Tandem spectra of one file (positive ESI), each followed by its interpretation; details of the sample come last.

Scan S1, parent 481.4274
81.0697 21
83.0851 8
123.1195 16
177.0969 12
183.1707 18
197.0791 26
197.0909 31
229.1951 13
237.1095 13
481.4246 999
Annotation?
Low-mass fragments fit 83.0851 C6H11+, 81.0697 C6H9+. No formula scored well. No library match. It comes off at 595 s.

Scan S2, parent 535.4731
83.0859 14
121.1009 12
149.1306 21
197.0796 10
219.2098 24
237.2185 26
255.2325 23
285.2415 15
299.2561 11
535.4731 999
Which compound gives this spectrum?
Tentative composition C34H63O4+. It comes off at 603 s.
Peaks: 83.0859 C6H11+; 121.1009 C9H13+; 197.0796 C10H13O4+; 219.2098 C16H27+; 255.2325 C16H31O2+; 285.2415 C17H33O3+; 299.2561 C18H35O3+; 535.4731 C34H63O4+ (precursor)

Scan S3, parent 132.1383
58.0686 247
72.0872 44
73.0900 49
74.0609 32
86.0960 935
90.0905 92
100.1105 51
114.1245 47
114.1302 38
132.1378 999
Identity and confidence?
C7H18NO+; most likely C7H17NO as [M+H]+. No structure assigned. Likely class: Organonitrogen compounds. A better scan would help confirm this. It comes off at 595 s.
Peaks: 86.0960 C5H12N+ (loss of C2H6O); 90.0905 C4H12NO+ (loss of C3H6); 132.1378 C7H18NO+ (precursor)

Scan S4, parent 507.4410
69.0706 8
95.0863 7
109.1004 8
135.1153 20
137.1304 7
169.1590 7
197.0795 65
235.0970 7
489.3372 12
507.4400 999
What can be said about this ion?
Tentative formulas, best first: C32H59O4+, score 0.79. If right, neutral C32H58O4, [M+H]+. If C32H59O4+: fragments: 197.0795 C10H13O4+, 169.1590 C11H21O+, 135.1153 C10H15+, 109.1004 C8H13+, 95.0863 C7H11+, 69.0706 C5H9+. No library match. It comes off at 598 s.

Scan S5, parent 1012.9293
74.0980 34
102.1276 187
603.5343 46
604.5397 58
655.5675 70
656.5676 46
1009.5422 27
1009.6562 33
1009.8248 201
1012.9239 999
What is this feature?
The ion is C65H122NO6+. Likely class: Glycerolipids. A better scan would help confirm this. It comes off at 643 s.
Peaks: 603.5343 C39H71O4+; 604.5397 C39H72O4+•; 655.5675 C43H75O4+; 656.5676 C43H76O4+•; 1012.9239 C65H122NO6+ (precursor)

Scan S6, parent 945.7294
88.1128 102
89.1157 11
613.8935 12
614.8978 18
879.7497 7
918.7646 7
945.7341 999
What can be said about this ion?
The ion is C59H102KO6+. This ion alone may not settle the call. It comes off at 625 s.

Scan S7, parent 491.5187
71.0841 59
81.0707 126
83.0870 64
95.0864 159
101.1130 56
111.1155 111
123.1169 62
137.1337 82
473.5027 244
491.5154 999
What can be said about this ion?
Low-mass fragments fit 123.1169 C9H15+, 111.1155 C8H15+, 81.0707 C6H9+, 71.0841 C5H11+. No formula scored well. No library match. It comes off at 587 s.

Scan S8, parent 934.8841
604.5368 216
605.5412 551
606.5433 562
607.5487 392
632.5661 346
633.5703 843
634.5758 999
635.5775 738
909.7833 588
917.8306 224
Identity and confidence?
The ion is C59H116NO6+. Likely class: Glycerolipids. A better scan would help confirm this. It comes off at 652 s.
Peaks: 604.5368 C39H72O4+•; 606.5433 C38H72NO4+; 633.5703 C40H75NO4+•; 634.5758 C40H76NO4+

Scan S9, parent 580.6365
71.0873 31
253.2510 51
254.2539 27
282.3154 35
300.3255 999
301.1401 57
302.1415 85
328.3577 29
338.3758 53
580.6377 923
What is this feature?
Tentative composition C39H82NO+. Likely class: Organonitrogen compounds. It comes off at 667 s.
Peaks: 253.2510 C17H33O+; 300.3255 C19H42NO+; 338.3758 C23H48N+; 580.6377 C39H82NO+ (precursor)

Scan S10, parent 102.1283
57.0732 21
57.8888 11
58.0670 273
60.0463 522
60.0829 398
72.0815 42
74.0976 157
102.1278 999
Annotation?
Tentative composition C6H16N+. Some main peaks are unassigned, so the spectrum may be mixed. It comes off at 600 s.

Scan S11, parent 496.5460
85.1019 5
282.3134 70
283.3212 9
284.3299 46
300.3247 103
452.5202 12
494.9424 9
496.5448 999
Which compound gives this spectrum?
C33H70NO+; most likely C33H70NO as [M]+. No structure assigned. It comes off at 608 s.
Candidates for C33H70NO [M]+, with the chance of each: 15% CCCCCCCCCCCCCCCC[N+](C)(CCO)CCCCCCCCCCCCCC (in silico); 5% 3-hydroxybutyl-methyl-di(tetradecyl)azanium, CCCCCCCCCCCCCC[N+](C)(CCCCCCCCCCCCCC)CCC(C)O; 4% CCCCCCCCCCCCCCCC[N+](C)(CCCCCCCCCCCCCC)C(C)O (in silico); 76% none of these
Peaks: 85.1019 C6H13+; 282.3134 C19H40N+; 284.3299 C19H42N+; 300.3247 C19H42NO+; 452.5202 C31H66N+ (loss of C2H4O); 496.5448 C33H70NO+ (precursor)

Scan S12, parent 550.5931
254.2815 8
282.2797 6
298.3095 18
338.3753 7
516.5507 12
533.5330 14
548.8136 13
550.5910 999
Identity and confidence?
Tentative composition C37H76NO+. It comes off at 585 s.
Candidates for C37H75NO [M+H]+, with the chance of each: 22% N-octadecylnonadecanamide, CCCCCCCCCCCCCCCCCCNC(=O)CCCCCCCCCCCCCCCCCC; 3% N-heptadecylicosanamide, CCCCCCCCCCCCCCCCCCCC(=O)NCCCCCCCCCCCCCCCCC; 75% none of these
Peaks: 254.2815 C17H36N+; 282.2797 C18H36NO+; 298.3095 C19H40NO+; 338.3753 C23H48N+; 516.5507 C36H70N+ (loss of CH6O); 550.5910 C37H76NO+ (precursor)

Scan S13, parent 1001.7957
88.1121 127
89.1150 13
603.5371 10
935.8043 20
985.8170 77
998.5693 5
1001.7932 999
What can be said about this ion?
The ion is C63H110KO6+. This ion alone may not settle the call. It comes off at 648 s.

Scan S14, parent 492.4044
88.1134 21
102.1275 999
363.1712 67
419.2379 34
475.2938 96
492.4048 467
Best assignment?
Tentative composition C30H54NO4+. The call may need more than this one scan. It comes off at 741 s.

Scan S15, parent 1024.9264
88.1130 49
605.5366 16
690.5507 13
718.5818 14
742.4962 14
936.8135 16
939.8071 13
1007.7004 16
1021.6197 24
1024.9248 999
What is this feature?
Tentative composition C66H122NO6+. It comes off at 648 s.

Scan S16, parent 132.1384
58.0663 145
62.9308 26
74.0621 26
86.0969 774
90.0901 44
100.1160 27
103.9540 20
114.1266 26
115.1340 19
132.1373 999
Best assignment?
C7H18NO+; most likely C7H17NO as [M+H]+. No structure assigned. Likely class: Organonitrogen compounds. A better scan would help confirm this. It comes off at 692 s.
Peaks: 86.0969 C5H12N+ (loss of C2H6O); 90.0901 C4H12NO+ (loss of C3H6); 132.1373 C7H18NO+ (precursor)

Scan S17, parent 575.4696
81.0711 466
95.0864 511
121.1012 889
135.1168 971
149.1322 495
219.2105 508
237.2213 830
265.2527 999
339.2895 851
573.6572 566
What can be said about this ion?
Low-mass fragments fit 149.1322 C11H17+, 135.1168 C10H15+, 121.1012 C9H13+. Tentative formulas, best first: C36H63O5+, score 0.34. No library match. It comes off at 624 s.

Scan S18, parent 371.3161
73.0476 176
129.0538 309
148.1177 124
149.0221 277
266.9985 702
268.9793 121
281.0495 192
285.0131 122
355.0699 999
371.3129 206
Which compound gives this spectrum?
No formula scored well. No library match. It comes off at 688 s.

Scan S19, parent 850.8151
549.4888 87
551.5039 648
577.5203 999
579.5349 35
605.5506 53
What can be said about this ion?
Tentative composition C54H108NO5+. It comes off at 634 s.

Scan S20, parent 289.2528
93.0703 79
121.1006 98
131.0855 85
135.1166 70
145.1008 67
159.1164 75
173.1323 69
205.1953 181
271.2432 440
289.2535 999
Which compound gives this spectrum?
The ion is C20H33O+. Likely class: Fatty Acyls. It comes off at 633 s.
Peaks: 93.0703 C7H9+; 121.1006 C9H13+; 131.0855 C10H11+; 135.1166 C10H15+; 145.1008 C11H13+; 159.1164 C12H15+; 173.1323 C13H17+; 205.1953 C15H25+ (loss of C5H8O); 289.2535 C20H33O+ (precursor)

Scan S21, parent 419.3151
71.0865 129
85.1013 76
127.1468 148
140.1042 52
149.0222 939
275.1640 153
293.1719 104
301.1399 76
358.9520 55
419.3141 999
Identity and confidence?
[M+H]+ of C26H42O4; probably Diisononyl phthalate, CC(C)CCCCCCOC(=O)c1ccccc1C(=O)OCCCCCCC(C)C or a near isomer. Likely class: Benzene and substituted derivatives. It comes off at 728 s.
Candidates for C26H42O4 [M+H]+, with the chance of each: 75% Diisononyl phthalate, CC(C)CCCCCCOC(=O)c1ccccc1C(=O)OCCCCCCC(C)C; 8% Bis(3,5,5-trimethylhexyl) phthalate, CC(CCOC(=O)c1ccccc1C(=O)OCCC(C)CC(C)(C)C)CC(C)(C)C; 17% none of these
Peaks: 85.1013 C6H13+; 127.1468 C9H19+; 149.0222 C8H5O3+; 275.1640 C17H23O3+; 293.1719 C17H25O4+; 419.3141 C26H43O4+ (precursor)

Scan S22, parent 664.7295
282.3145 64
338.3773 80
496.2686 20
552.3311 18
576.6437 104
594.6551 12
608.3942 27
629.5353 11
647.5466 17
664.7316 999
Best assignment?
Tentative composition C45H94NO+. It comes off at 746 s.
Peaks: 282.3145 C19H40N+; 338.3773 C23H48N+; 576.6437 C40H82N+ (loss of C5H12O); 594.6551 C40H84NO+ (loss of C5H10); 664.7316 C45H94NO+ (precursor)

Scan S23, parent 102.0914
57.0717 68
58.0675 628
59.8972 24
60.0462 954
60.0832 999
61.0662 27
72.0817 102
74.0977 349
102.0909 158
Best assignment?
Tentative composition C5H12NO+. It comes off at 590 s.

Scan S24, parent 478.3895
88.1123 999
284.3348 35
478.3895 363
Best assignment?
Tentative composition C29H52NO4+. Likely class: Steroids and steroid derivatives. It comes off at 585 s.
Peaks: 88.1123 C5H14N+; 478.3895 C29H52NO4+ (precursor)

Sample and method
Organism: Homo sapiens
Time: 24 h
Genotype: non-target control
Strain: Huh7 Lok cell line
Material: cells
Method: QTOF positive mode
Medium: delipidated serum DMEM
Treatment: oleic acid
Dose: 200 uM
Study: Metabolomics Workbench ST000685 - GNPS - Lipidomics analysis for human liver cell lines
